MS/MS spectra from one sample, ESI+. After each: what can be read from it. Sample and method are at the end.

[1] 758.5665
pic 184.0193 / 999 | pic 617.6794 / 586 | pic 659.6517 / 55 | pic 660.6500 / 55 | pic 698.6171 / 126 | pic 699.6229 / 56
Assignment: Tentative composition C42H81NO8P+. This scan alone may not settle the call. Much of the strong signal is not assigned to this ion. RT 3537 s.

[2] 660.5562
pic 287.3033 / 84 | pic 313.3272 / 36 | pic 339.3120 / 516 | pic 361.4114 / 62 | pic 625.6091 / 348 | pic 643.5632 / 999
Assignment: Tentative composition C41H74NO5+. This scan alone may not settle the call. Much of the strong signal is not assigned to this ion. RT 3556 s.

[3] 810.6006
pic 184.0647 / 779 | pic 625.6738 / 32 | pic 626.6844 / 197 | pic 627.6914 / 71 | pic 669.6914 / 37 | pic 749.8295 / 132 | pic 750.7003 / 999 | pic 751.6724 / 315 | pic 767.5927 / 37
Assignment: The ion is C46H85NO8P+. Much of the strong signal is not assigned to this ion. RT 3560 s.

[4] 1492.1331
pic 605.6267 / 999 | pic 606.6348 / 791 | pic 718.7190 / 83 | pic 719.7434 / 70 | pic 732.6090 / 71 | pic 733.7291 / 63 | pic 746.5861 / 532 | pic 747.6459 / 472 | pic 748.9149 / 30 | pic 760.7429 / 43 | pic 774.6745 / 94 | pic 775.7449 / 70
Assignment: Tentative composition C82H161N2O16P2+. This ion alone may not settle the call. Much of the strong signal is not assigned to this ion. RT 3566 s.

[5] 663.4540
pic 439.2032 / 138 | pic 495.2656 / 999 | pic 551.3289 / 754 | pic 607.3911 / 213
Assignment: [M+H]+ of C42H63O4P, probably Tris(2,4-di-tert-butylphenyl)phosphate, CC(C)(C)c1ccc(OP(=O)(Oc2ccc(C(C)(C)C)cc2C(C)(C)C)Oc2ccc(C(C)(C)C)cc2C(C)(C)C)c(C(C)(C)C)c1. Class: Organic phosphoric acids and derivatives. (p = 0.80). RT 3570 s.
Ranked candidates for C42H63O4P [M+H]+: Tris(2,4-di-tert-butylphenyl)phosphate, CC(C)(C)c1ccc(OP(=O)(Oc2ccc(C(C)(C)C)cc2C(C)(C)C)Oc2ccc(C(C)(C)C)cc2C(C)(C)C)c(C(C)(C)C)c1 (0.80) | tris(3,5-ditert-butylphenyl) phosphate, CC(C)(C)c1cc(OP(=O)(Oc2cc(C(C)(C)C)cc(C(C)(C)C)c2)Oc2cc(C(C)(C)C)cc(C(C)(C)C)c2)cc(C(C)(C)C)c1 (0.04) | not listed (0.16)
Annotated peaks: 439.2032 = C26H32O4P+ | 495.2656 = C30H40O4P+ | 551.3289 = C34H48O4P+ | 607.3911 = C38H56O4P+ loss of C4H8

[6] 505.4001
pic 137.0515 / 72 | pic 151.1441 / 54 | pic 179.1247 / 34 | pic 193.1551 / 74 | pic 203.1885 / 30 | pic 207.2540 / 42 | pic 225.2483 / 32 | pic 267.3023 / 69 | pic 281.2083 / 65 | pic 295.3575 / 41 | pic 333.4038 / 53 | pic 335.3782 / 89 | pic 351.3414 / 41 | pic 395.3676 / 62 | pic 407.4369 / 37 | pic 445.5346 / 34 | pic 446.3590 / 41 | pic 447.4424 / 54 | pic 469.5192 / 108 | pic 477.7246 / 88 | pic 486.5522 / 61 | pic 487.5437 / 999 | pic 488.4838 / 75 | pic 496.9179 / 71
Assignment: Tentative composition C30H53N2O4+. This scan alone may not settle the call. Much of the strong signal is not assigned to this ion. RT 3580 s.

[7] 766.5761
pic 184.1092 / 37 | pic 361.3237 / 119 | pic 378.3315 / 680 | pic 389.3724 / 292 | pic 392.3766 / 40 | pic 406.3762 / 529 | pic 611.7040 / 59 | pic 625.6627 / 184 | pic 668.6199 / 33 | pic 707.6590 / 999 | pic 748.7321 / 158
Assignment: Tentative composition C44H81NO7P+. This scan alone may not settle the call. Much of the strong signal is not assigned to this ion. RT 3581 s.

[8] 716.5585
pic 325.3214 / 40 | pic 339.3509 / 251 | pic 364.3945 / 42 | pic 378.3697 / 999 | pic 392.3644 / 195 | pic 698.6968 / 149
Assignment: The ion is C40H79NO7P+. This scan alone may not settle the call. RT 3590 s.

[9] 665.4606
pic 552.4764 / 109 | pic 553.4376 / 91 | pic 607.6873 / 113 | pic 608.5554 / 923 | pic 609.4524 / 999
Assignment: Tentative composition C42H64O4P+. The selected precursor is its M+2 isotope peak. RT 3601 s.

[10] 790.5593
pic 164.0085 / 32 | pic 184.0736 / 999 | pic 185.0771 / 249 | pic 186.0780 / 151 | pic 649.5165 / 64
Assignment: A weak lead: PS 36:1, C42H80NO10P, [M+H]+. This spectrum alone may not be enough to confirm it. (p = 0.57). RT 3607 s.
Annotated peaks: 184.0736 = C5H15NO4P+ | 649.5165 = C36H74O7P+

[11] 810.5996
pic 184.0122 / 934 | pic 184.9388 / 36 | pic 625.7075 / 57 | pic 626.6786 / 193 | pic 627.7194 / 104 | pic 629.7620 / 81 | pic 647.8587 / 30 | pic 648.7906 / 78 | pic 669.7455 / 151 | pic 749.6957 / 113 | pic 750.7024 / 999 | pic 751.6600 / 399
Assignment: Tentative composition C46H85NO8P+. Much of the strong signal is not assigned to this ion. RT 3623 s.

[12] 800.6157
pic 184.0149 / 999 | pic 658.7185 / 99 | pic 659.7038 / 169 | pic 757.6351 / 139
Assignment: Tentative composition C45H87NO8P+. Class: Glycerophospholipids. (p = 0.71). RT 3626 s.
Annotated peaks: 184.0149 = C7H7NO3P+

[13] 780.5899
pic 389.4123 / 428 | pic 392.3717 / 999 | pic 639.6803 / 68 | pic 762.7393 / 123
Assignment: The ion is C45H83NO7P+. This scan alone may not settle the call. Much of the strong signal is not assigned to this ion. RT 3649 s.

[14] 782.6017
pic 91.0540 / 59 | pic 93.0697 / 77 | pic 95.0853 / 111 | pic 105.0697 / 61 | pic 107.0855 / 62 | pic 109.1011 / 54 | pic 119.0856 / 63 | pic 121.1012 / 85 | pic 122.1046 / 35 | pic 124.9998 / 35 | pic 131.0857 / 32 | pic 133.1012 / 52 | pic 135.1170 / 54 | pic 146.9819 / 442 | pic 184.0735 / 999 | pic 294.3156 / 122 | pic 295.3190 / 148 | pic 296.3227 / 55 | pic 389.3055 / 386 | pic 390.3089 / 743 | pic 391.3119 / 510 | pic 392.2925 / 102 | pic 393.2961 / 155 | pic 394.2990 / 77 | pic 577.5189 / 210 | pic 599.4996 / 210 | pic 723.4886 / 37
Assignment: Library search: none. No confident formula. Small ions: 135.1170 C10H15+, 133.1012 C10H13+, 121.1012 C9H13+, 119.0856 C9H11+, 109.1011 C8H13+, 107.0855 C8H11+, 105.0697 C8H9+, 95.0853 C7H11+, 93.0697 C7H9+, 91.0540 C7H7+. RT 3651 s.

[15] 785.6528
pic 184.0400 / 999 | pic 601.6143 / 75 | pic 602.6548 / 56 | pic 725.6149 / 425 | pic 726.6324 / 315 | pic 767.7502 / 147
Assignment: Tentative composition C45H90N2O6P+. (p = 0.74). RT 3657 s.
Annotated peaks: 184.0400 = C11H6NO2+

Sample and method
Species: Homo sapiens
Acquired on: LTQ Orbitrap Velos
This injection: material: primary lung fibroblasts; method: lipidomics LC-MS/MS, positive mode, HSS T3, LTQ Orbitrap Velos; treatment: icMERS-CoV infection; time: 36 h
Project: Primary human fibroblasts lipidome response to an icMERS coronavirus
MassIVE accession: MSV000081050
